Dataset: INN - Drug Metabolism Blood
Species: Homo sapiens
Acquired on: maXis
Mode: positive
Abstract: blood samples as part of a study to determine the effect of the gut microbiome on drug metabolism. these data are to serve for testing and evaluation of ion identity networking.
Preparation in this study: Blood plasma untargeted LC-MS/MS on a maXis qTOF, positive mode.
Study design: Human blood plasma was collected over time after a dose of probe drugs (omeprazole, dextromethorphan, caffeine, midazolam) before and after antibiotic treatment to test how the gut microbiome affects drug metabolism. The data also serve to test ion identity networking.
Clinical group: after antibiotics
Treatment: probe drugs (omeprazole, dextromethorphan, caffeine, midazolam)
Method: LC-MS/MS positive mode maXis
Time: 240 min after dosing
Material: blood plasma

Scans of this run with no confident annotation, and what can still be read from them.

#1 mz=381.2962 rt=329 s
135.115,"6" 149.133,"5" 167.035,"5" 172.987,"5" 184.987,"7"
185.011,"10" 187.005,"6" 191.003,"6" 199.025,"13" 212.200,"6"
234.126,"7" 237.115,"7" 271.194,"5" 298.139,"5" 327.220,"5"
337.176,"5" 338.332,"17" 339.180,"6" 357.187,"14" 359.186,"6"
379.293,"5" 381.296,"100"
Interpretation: Ion formula probably C21H42NaO4+. Another ion of the same compound would help confirm this.

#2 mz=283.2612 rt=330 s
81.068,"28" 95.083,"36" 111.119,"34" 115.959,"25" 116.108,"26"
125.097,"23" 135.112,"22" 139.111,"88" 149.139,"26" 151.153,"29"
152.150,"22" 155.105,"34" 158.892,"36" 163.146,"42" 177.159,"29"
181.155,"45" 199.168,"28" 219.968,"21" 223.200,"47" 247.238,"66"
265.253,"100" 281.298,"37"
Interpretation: Mass differences fit 2 H2O to 247.238. Ion formula probably C18H35O2+. Some main peaks are unassigned, so the spectrum may be mixed.

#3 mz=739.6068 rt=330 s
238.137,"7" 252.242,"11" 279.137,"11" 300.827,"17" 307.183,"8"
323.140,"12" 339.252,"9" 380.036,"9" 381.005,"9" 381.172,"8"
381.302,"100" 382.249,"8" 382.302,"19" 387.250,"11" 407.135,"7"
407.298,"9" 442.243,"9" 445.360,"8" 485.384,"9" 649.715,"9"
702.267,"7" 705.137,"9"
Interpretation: The ion is C42H84NaO8+. A better scan would help confirm this. Confidence 0.92.

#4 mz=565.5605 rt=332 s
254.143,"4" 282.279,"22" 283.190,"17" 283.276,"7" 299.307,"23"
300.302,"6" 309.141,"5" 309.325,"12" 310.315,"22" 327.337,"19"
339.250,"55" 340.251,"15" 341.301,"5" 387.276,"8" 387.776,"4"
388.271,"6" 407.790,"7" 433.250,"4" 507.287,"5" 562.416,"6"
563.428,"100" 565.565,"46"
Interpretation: Ion formula probably C36H73N2O2+. A better scan would help confirm this. Some main peaks are unassigned, so the spectrum may be mixed.

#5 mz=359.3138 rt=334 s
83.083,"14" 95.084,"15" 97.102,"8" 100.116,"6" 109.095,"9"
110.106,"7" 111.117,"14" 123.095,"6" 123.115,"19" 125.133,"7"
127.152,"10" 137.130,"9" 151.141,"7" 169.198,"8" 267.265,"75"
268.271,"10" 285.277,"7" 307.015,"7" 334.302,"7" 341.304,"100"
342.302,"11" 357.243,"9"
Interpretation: Mass differences fit H2O to 341.304. The ion is C21H43O4+. A better scan would help confirm this. Confidence 0.97.

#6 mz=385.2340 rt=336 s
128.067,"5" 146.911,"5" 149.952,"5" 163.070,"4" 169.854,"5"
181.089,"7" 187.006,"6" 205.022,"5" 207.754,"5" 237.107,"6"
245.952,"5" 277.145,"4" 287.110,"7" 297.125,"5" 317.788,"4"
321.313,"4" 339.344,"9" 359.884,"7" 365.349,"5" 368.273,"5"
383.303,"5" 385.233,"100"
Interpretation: Ion formula probably C22H34NaO4+. A better scan would help confirm this.

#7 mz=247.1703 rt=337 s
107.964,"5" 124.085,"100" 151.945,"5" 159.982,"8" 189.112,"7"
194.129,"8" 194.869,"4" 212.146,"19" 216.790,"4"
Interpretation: Ion formula probably C16H23O2+. A better scan would help confirm this. Some main peaks are unassigned, so the spectrum may be mixed.

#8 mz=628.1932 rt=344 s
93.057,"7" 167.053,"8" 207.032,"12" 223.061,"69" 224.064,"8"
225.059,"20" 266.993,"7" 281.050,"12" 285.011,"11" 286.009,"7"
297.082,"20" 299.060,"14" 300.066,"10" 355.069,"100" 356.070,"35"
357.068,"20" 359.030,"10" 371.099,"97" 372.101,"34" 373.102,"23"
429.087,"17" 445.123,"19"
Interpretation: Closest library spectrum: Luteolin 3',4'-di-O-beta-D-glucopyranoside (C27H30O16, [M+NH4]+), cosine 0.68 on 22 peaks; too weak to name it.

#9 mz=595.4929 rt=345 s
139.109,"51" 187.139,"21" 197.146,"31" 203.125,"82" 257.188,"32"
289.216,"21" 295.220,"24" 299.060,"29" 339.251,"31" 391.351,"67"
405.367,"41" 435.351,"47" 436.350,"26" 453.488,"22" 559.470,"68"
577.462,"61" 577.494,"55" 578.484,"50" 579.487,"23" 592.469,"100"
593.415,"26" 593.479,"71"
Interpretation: Mass differences fit 2 H2O to 559.470. Ion formula probably C36H67O6+. A better scan would help confirm this. Some main peaks are unassigned, so the spectrum may be mixed.

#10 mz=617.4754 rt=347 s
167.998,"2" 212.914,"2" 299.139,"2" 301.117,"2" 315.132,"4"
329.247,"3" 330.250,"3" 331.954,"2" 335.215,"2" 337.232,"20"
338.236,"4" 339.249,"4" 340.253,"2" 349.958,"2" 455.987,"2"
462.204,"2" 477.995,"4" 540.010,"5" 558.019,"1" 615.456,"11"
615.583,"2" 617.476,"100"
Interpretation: Ion formula probably C36H66NaO6+. A better scan would help confirm this.

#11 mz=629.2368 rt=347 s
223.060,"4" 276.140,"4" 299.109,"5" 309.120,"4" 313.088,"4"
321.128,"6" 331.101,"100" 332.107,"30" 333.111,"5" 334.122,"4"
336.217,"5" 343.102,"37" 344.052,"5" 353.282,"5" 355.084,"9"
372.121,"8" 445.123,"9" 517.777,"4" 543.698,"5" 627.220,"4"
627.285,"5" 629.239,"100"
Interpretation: Candidate ion formulas, none certain: C36H37O10+ (score 0.17, explains 86%).

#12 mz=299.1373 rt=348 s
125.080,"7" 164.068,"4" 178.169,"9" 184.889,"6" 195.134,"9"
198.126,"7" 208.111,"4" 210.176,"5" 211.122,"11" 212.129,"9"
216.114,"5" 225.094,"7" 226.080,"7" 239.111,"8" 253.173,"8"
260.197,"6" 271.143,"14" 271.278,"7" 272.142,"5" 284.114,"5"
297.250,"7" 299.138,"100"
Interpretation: Mass differences fit CO to 271.143. Ion formula probably C17H19N2O3+. A better scan would help confirm this.

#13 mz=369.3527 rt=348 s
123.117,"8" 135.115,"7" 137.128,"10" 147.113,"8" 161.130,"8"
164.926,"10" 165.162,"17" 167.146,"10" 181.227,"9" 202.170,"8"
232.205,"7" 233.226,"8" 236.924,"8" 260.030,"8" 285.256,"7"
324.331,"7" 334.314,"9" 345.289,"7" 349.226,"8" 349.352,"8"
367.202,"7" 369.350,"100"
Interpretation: Ion formula probably C27H45+. The call may need more than this one scan.

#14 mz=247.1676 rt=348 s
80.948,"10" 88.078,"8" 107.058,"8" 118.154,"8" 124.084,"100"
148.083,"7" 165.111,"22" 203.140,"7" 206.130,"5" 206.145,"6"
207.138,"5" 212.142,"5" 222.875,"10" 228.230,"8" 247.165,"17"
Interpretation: Ion formula probably C12H19N6+. A better scan would help confirm this. Some main peaks are unassigned, so the spectrum may be mixed.

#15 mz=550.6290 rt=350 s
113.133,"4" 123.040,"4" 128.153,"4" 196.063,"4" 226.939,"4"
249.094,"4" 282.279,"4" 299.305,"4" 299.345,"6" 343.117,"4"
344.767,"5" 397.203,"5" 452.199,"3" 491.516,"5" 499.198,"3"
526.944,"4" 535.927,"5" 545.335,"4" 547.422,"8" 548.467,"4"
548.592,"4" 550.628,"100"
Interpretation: Ion formula probably C38H80N+.

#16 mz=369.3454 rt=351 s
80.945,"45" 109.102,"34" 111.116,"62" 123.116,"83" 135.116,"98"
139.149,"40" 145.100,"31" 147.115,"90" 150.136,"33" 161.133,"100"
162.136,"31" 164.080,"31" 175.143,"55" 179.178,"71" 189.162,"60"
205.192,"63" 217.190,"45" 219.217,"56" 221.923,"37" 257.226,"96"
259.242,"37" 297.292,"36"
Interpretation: Small ions: 139.149 C10H19+, 111.116 C8H15+, 109.102 C8H13+. Candidate ion formulas, none certain: C22H45N2O2+ (score 0.17, explains 76%).

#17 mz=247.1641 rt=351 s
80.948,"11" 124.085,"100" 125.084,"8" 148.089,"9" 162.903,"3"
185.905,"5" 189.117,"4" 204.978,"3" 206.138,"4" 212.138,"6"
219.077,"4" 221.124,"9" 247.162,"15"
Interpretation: Ion formula probably C12H19N6+. A better scan would help confirm this. Some main peaks are unassigned, so the spectrum may be mixed.

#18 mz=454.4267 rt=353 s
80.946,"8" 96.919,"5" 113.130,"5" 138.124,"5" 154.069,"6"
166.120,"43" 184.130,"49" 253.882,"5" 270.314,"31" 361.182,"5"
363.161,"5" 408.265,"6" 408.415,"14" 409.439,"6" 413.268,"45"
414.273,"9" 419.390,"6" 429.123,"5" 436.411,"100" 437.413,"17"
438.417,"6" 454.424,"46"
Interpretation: The ion is C28H56NO3+. A better scan would help confirm this.

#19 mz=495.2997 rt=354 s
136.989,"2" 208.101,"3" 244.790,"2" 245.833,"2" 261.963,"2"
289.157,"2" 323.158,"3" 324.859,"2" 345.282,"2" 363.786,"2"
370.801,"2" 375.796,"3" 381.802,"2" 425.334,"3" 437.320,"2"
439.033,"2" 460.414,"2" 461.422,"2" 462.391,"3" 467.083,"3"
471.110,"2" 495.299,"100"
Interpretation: The ion is C29H45NaO3P+. Another ion of the same compound would help confirm this.

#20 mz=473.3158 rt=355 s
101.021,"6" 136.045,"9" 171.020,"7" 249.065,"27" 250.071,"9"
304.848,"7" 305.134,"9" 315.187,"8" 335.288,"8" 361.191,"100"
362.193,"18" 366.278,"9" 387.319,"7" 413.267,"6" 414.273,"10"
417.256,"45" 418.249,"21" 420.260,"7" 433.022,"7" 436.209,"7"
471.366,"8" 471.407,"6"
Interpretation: Mass differences fit C4H8 to 417.256. Ion C29H46O3P+, likely [M+H]+ of C29H45O3P; structure open. Likely class: Benzene and substituted derivatives. A better scan would help confirm this. Confidence 0.84.
Ranked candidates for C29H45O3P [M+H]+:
0.20 CC(C)(C)c1ccc(OP(C)(=O)Oc2ccc(C(C)(C)C)cc2C(C)(C)C)c(C(C)(C)C)c1
0.11 bis(2,4-ditert-butylphenyl) methyl phosphite, COP(Oc1ccc(C(C)(C)C)cc1C(C)(C)C)Oc1ccc(C(C)(C)C)cc1C(C)(C)C
0.09 Cc1cc(C(C)(C)C)c(OP(O)Oc2ccc(C(C)(C)C)cc2C(C)(C)C)c(C(C)(C)C)c1
0.60 none of these

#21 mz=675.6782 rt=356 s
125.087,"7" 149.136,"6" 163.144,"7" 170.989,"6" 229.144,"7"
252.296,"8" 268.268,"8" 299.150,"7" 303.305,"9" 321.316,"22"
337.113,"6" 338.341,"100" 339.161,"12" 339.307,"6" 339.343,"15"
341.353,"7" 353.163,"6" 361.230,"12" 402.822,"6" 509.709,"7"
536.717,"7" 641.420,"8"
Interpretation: The ion is C44H87N2O2+. A better scan would help confirm this. Confidence 0.94.

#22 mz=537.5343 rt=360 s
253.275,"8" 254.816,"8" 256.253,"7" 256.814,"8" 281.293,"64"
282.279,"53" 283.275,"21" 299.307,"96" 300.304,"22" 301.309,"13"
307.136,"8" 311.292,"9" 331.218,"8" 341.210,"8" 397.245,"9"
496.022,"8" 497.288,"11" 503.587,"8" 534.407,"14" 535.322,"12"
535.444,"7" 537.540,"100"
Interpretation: Ion formula probably C34H69N2O2+. Confidence 0.56.
Ranked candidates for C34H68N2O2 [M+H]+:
0.39 N-[2-(hexadecanoylamino)ethyl]hexadecanamide, CCCCCCCCCCCCCCCC(=O)NCCNC(=O)CCCCCCCCCCCCCCC
0.05 2-hexyl-N-[2-(2-hexyldecanoylamino)ethyl]decanamide, CCCCCCCCC(CCCCCC)C(=O)NCCNC(=O)C(CCCCCC)CCCCCCCC
0.56 none of these
